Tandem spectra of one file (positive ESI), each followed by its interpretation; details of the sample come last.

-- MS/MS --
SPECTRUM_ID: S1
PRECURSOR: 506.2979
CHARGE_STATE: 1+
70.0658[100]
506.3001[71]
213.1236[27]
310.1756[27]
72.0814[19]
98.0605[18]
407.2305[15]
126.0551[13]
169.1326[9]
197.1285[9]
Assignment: Formula: undetermined. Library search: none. Elutes at 1.8 min.

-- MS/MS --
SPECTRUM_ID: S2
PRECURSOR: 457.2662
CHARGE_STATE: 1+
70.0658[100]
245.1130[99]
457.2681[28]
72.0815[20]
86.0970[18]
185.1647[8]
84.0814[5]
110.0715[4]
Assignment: Formula: undetermined. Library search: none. Elutes at 1.8 min.

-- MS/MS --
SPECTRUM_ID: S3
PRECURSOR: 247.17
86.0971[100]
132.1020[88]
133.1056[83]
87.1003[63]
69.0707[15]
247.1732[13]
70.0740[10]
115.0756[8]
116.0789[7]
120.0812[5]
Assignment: Formula: undetermined. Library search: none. Elutes at 1.9 min.

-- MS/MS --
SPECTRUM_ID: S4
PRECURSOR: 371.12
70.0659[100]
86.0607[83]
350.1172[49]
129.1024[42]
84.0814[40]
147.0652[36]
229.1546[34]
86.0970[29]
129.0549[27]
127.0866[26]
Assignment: Formula: undetermined. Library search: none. Elutes at 1.7 min.

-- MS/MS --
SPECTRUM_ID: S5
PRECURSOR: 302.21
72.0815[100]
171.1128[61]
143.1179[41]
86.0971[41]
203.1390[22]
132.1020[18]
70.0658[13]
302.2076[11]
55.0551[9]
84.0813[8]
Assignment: Formula: undetermined. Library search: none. Elutes at 1.9 min.

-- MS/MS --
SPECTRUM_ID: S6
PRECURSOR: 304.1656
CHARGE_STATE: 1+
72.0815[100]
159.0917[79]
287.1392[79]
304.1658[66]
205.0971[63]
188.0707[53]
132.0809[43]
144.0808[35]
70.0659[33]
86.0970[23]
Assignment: Formula: undetermined. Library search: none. Elutes at 1.9 min.

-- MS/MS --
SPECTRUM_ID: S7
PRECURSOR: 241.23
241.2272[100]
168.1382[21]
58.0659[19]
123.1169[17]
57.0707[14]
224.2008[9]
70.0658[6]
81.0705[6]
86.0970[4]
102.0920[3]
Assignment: Formula: undetermined. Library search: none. Elutes at 1.8 min.

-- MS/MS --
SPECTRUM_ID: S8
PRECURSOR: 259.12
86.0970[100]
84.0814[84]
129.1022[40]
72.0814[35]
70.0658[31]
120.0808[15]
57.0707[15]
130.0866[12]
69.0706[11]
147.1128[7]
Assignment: Formula: undetermined. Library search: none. Elutes at 1.8 min.

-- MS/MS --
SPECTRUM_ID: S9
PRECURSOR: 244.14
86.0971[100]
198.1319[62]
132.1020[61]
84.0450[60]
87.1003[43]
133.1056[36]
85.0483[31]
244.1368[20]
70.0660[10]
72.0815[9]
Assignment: Formula: undetermined. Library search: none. Elutes at 1.9 min.

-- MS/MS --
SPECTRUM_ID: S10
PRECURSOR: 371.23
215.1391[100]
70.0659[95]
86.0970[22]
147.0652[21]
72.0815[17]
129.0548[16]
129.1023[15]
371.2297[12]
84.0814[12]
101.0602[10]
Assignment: Formula: undetermined. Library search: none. Elutes at 1.8 min.

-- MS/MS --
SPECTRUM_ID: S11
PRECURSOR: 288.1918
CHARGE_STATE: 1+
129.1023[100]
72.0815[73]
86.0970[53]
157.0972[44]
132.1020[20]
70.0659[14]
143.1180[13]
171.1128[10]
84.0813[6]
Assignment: Formula: undetermined. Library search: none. Elutes at 1.8 min.

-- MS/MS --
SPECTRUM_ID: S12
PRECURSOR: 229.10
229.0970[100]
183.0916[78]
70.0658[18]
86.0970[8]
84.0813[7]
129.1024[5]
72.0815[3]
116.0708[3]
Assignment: Formula: undetermined. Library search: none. Elutes at 1.8 min.

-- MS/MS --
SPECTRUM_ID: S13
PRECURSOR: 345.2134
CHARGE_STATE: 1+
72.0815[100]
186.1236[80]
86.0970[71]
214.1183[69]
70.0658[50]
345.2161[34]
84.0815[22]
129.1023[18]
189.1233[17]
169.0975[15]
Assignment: Formula: undetermined. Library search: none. Elutes at 1.8 min.

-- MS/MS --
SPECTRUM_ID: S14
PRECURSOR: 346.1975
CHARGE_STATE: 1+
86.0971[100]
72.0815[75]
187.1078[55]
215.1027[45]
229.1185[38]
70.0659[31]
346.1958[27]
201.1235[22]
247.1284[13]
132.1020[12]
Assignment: Formula: undetermined. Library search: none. Elutes at 1.9 min.

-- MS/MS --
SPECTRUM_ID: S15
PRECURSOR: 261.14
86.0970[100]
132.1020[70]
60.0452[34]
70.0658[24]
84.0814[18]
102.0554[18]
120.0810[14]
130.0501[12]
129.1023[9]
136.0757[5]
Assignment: Formula: undetermined. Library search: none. Elutes at 1.8 min.

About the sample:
Acquired on: Q Exactive Plus
Preparation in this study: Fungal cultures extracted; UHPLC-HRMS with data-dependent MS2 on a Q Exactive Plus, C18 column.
Method: UHPLC-HRMS ddMS2 C18 Q Exactive Plus
Run type: medium control
Project: environmental fungi dataset 01
